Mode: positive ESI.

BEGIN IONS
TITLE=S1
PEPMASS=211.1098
77.0387 57 C6H5+ (loss of C4H10N2O3)
80.0633 57
83.0627 42
84.0817 58 C5H10N+ (loss of C5H5NO3)
86.0604 74 C4H8NO+ (loss of C6H7NO2)
91.0568 153
93.0714 172 C7H9+ (loss of C3H6N2O3)
95.0596 45 C5H7N2+ (loss of C5H8O3)
98.0609 349 C5H8NO+ (loss of C5H7NO2)
103.0558 339 C8H7+ (loss of C2H8N2O3)
109.0517 51
110.0754 78
114.0564 162 C5H8NO2+ (loss of C5H7NO)
116.0709 57 C5H10NO2+ (loss of C5H5NO)
120.0802 86 C8H10N+ (loss of C2H5NO3)
121.0406 42 C6H5N2O+ (loss of C4H10O2)
121.0661 999 C8H9O+ (loss of C2H6N2O2)
122.0686 209
149.9398 59
169.0602 54 C7H9N2O3+ (loss of C3H6)
177.1003 91
211.1082 215 precursor
END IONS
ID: Tentative composition C10H15N2O3+. A better scan would help confirm this. Elutes at 1.2 min.

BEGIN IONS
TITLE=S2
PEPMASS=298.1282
91.0548 85 C7H7+
97.0295 91 C5H5O2+
120.0810 358 C8H10N+ (loss of C6H10O6)
121.0838 136
123.0430 93
131.0600 169
132.0840 105
134.0975 98 C9H12N+ (loss of C5H8O6)
136.0619 999 C4H10NO4+ (loss of C10H10O2)
144.0816 101 C10H10N+ (loss of C4H10O6)
152.0583 277
156.0811 109 C11H10N+ (loss of C3H10O6)
162.0927 146 C10H12NO+ (loss of C4H8O5)
166.0731 377 C5H12NO5+ (loss of C9H8O)
178.0845 136
198.0901 123
234.1119 931
235.1199 151
262.1085 377 C14H16NO4+ (loss of 2 H2O)
280.1219 500 C14H18NO5+ (loss of H2O)
281.1254 154
283.1237 88
END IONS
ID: Likely formula C14H19NO6 ([M+H]+, ion C14H20NO6+). Elutes at 1.3 min.
Possible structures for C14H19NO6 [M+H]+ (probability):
- O=C(O)C(Cc1ccccc1)NCC1(O)OCC(O)C1O 38%
- O=CC(O)C(O)C(O)CNC(Cc1ccccc1)C(=O)O (in silico) 3%
- other 59%

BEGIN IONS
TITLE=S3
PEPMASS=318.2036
84.0813 196 C5H10N+
86.0975 999 C5H12N+
110.0707 148 C5H8N3+
112.0521 137 C4H6N3O+
112.0936 105
120.0870 111
124.0422 84
129.1040 272 C6H13N2O+ (loss of C8H15NO4)
135.0332 92
142.0961 86
144.0289 97 C5H6NO4+ (loss of C9H22N2O)
144.1058 134
152.0567 191 C4H10NO5+ (loss of C10H18N2)
184.1010 89
185.1676 283 C10H21N2O+ (loss of C4H7NO4)
186.1690 103
188.0824 92
193.1201 97 C7H17N2O4+ (loss of C7H11NO)
201.1244 99 C9H17N2O3+ (loss of C5H11NO2)
219.0292 94
221.0324 100
234.1138 115
END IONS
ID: Likely formula C14H27N3O5 ([M+H]+, ion C14H28N3O5+). A better scan would help confirm this. Elutes at 1.4 min.
Possible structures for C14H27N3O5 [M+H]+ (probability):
- Leu-Val-Ser, CC(C)CC(N)C(=O)NC(C(=O)NC(CO)C(=O)O)C(C)C 7%
- Val-Leu-Ser, CC(C)CC(NC(=O)C(N)C(C)C)C(=O)NC(CO)C(=O)O 7%
- Val-Ile-Ser, CCC(C)C(NC(=O)C(N)C(C)C)C(=O)NC(CO)C(=O)O 6%
- Ile-Ser-Val, CCC(C)C(N)C(=O)NC(CO)C(=O)NC(C(=O)O)C(C)C 5%
- Ser-Ile-Val, CCC(C)C(NC(=O)C(N)CO)C(=O)NC(C(=O)O)C(C)C 4%
- other 71%

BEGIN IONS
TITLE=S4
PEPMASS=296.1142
91.0547 142 C7H7+
102.0584 85
103.0561 113 C8H7+ (loss of C6H11NO6)
119.0750 197
120.0815 999 C8H10N+ (loss of C6H8O6)
130.0668 217 C9H8N+ (loss of C5H10O6)
131.0573 111
132.0830 241 C9H10N+ (loss of C5H8O6)
136.0626 631 C4H10NO4+ (loss of C10H8O2)
143.0886 75
144.0810 135 C10H10N+ (loss of C4H8O6)
158.0990 195
160.0771 145 C10H10NO+ (loss of C4H8O5)
168.0842 77
176.1110 150
177.1140 76
204.1032 159 C12H14NO2+ (loss of C2H4O4)
214.0884 99 C13H12NO2+ (loss of CH6O4)
216.1024 85 C13H14NO2+ (loss of CH4O4)
232.0984 242 C13H14NO3+ (loss of CH2O2 + H2O)
234.1132 609 C13H16NO3+ (loss of CH2O3)
250.1084 733 C13H16NO4+ (loss of CH2O2)
END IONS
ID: Likely formula C14H17NO6 ([M+H]+, ion C14H18NO6+). Class: Carboxylic acids and derivatives. Elutes at 1.3 min.
Possible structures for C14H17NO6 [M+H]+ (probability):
- 2-[[(1R)-1-carboxy-2-phenylethyl]amino]pentanedioic acid, O=C(O)CCC(NC(Cc1ccccc1)C(=O)O)C(=O)O 19%
- other 81%

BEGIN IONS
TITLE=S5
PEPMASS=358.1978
84.0459 135 C4H6NO+
84.0812 287 C5H10N+
86.0971 607 C5H12N+
110.0722 202 C5H8N3+
128.1157 128
129.1023 496 C6H13N2O+
136.0742 118
143.1247 122
173.0673 118
176.0342 122 C9H6NO3+ (loss of C7H22N2O3)
181.0974 139 C9H13N2O2+ (loss of C7H15NO4)
183.1496 999 C10H19N2O+ (loss of C6H9NO5)
184.1537 183
189.0821 255
193.1006 122 C15H13+ (loss of CH15N3O6)
197.1055 120
199.1086 161 C9H15N2O3+ (loss of C7H13NO3)
211.1418 152
218.0766 148 C7H12N3O5+ (loss of C9H16O)
255.1364 139 C12H19N2O4+ (loss of C4H9NO2)
261.1371 387
301.2056 144
END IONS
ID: Tentative composition C16H28N3O6+. Elutes at 1.4 min.
Possible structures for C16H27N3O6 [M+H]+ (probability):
- Pro-Ile-Glu, CCC(C)C(NC(=O)C1CCCN1)C(=O)NC(CCC(=O)O)C(=O)O 17%
- other 83%

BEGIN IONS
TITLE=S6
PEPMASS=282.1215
84.0822 163 C5H10N+ (loss of C6H6N4O4)
86.0982 57 C5H12N+ (loss of C6H4N4O4)
91.0547 49 C7H7+ (loss of C4H9N5O4)
110.0698 45
111.0976 55
115.0865 40 C5H11N2O+ (loss of C6H5N3O3)
120.0806 123 C8H10N+ (loss of C3H6N4O4)
121.0281 50 C7H5O2+ (loss of C4H11N5O2)
121.0884 55
123.0512 54
130.0858 41
131.0584 103
136.9344 62
147.1168 48
150.0782 999 C6H8N5+ (loss of C5H8O4)
151.0816 190
152.0568 61 C5H6N5O+ (loss of C6H10O3)
185.0989 41
209.0969 41
209.1180 40
234.1177 125
235.1126 75
END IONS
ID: Tentative composition C11H16N5O4+. Elutes at 1.3 min.

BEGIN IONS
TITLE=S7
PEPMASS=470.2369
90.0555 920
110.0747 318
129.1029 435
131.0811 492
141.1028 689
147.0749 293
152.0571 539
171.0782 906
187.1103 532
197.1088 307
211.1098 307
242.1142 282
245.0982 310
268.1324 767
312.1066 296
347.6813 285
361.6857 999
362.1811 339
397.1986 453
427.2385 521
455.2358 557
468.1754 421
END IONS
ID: Low-mass fragments fit 131.0811 C5H11N2O2+, 90.0555 C3H8NO2+. Elutes at 1.3 min.

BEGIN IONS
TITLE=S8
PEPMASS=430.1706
86.0986 279
87.1055 71
102.0573 71
110.0730 93
120.0824 93 C8H10N+
131.0602 135
132.0829 131 C9H10N+
132.1018 352 C6H14NO2+
143.1185 163
159.0764 138
187.0719 116
189.0863 203
189.1237 292
198.0943 74 C13H12NO+
203.1430 89 C14H19O+
216.1022 101 C13H14NO2+
234.1148 543 C13H16NO3+ (loss of C6H12O7)
262.1084 293 C14H16NO4+ (loss of C5H12O6)
280.1193 999 C14H18NO5+ (loss of C5H10O5)
281.1225 84
387.6774 71
414.2082 66
END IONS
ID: Likely formula C19H27NO10 ([M+H]+, ion C19H28NO10+). A better scan would help confirm this. Elutes at 1.3 min.

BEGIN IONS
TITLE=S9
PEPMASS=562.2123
132.0828 107 C9H10N+
132.1019 58 C6H14NO2+
136.1127 60 C9H14N+
171.0814 72 C12H11O+
178.0887 69 C10H12NO2+
179.0927 49 C7H15O5+
198.0961 57
219.1346 50
234.1122 217 C13H16NO3+
235.1192 65 C10H19O6+
244.1060 59 C7H18NO8+
245.1156 89
262.1068 264
263.1097 55
280.1203 999 C14H18NO5+
281.1196 138 C18H17O3+
282.1235 115
298.1287 81 C14H20NO6+
318.6666 52
345.0928 48
412.1598 97
436.2079 56
END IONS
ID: Tentative composition C24H36NO14+. A better scan would help confirm this. Elutes at 1.4 min.

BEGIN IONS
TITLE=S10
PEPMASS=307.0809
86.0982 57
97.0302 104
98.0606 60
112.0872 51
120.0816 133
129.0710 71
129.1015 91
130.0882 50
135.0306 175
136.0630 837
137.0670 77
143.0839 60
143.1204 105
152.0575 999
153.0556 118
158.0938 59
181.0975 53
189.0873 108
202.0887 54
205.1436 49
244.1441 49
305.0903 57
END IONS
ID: Low-mass fragments fit 130.0882 C6H12NO2+, 129.0710 C10H9+, 120.0816 C8H10N+, 97.0302 C5H5O2+, 86.0982 C5H12N+. Elutes at 1.2 min.

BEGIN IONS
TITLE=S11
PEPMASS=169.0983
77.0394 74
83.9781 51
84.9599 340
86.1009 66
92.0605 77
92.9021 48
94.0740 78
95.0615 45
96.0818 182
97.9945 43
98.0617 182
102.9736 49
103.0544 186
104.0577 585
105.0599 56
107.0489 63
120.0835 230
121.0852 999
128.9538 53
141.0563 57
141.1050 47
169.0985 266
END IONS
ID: Tentative composition C8H13N2O2+. Some main peaks are unassigned, so the spectrum may be mixed. Elutes at 1.3 min.

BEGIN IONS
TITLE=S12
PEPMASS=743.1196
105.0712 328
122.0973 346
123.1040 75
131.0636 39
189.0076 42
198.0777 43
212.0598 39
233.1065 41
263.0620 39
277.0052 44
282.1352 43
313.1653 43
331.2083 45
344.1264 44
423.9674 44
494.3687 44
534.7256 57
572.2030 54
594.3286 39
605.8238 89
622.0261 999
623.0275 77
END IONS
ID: Low-mass fragments fit 122.0973 C8H12N+, 105.0712 C8H9+. Elutes at 1.4 min.

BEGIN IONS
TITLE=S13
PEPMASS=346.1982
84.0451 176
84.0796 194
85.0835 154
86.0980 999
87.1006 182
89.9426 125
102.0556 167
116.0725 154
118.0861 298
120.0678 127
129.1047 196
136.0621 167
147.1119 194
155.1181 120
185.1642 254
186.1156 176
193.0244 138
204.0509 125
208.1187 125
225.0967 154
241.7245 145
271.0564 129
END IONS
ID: Tentative composition C20H28NO4+. A better scan would help confirm this. Some main peaks are unassigned, so the spectrum may be mixed. Elutes at 1.4 min.

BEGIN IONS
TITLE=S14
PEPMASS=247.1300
84.0402 110
84.0823 435 C5H10N+ (loss of C5H9NO5)
85.0399 180 C3H5N2O+ (loss of C7H14O4)
86.0978 999 C5H12N+ (loss of C5H7NO5)
87.0557 177 C3H7N2O+ (loss of C7H12O4)
87.1004 105
88.0403 303 C3H6NO2+ (loss of C7H13NO3)
110.0261 260
110.0724 110
113.1084 545 C6H13N2+ (loss of C4H6O5)
129.1041 162 C6H13N2O+ (loss of C4H6O4)
136.0643 196
136.9366 120
137.0637 184
141.1025 261 C7H13N2O+ (loss of C3H6O4)
144.1026 122 C7H14NO2+ (loss of C3H5NO3)
150.0643 134
164.9987 106
166.0887 307 C9H12NO2+ (loss of CH7NO3)
198.1214 134
199.1316 131
201.1250 124 C9H17N2O3+ (loss of CH2O2)
END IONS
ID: Tentative composition C10H19N2O5+. Class: Carboxylic acids and derivatives. Elutes at 1.3 min.
Possible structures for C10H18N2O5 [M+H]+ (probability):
- aspartylleucine, CC(C)CC(NC(=O)C(N)CC(=O)O)C(=O)O 20%
- Asp-Ile, CCC(C)C(NC(=O)C(N)CC(=O)O)C(=O)O 4%
- Leu-Asp, CC(C)CC(N)C(=O)NC(CC(=O)O)C(=O)O 4%
- other 72%

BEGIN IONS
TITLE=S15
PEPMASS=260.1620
83.0626 60
84.0458 496 C4H6NO+ (loss of C7H16N2O3)
84.0829 153
86.0972 999 C5H12N+ (loss of C6H10N2O4)
93.0441 84 C5H5N2+ (loss of C6H17NO4)
98.0945 60
102.0549 179 C4H8NO2+ (loss of C7H14N2O2)
112.0251 58
116.1094 91
127.0522 83 C5H7N2O2+ (loss of C6H15NO2)
128.1121 58
130.0889 95
132.1048 90
143.1198 285 C7H15N2O+ (loss of C4H7NO3)
161.0999 61
165.1021 82 C9H13N2O+ (loss of C2H9NO3)
196.1454 83 C10H18N3O+ (loss of CH2O2 + H2O)
197.1316 125
216.1244 97 C10H18NO4+ (loss of CH4N2)
219.0330 85
240.9950 60
242.1548 107
END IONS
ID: Likely formula C11H21N3O4 ([M+H]+, ion C11H22N3O4+). Class: Carboxylic acids and derivatives. Elutes at 1.3 min.

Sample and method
Organism or sample type: Prevotella sp. oral taxon 472
Acquired on: maXis
Preparation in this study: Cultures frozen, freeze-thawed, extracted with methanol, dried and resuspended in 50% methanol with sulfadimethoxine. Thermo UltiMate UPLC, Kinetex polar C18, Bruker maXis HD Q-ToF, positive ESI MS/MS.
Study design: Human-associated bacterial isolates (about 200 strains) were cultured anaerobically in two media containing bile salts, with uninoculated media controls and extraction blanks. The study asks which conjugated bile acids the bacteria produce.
Material: bacterial culture
Method: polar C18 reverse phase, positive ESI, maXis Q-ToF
Extract: methanol
Strain: Prevotella sp. F0295
Time: 72 h anaerobic incubation
Medium: fecal culture medium with bile salts
Title: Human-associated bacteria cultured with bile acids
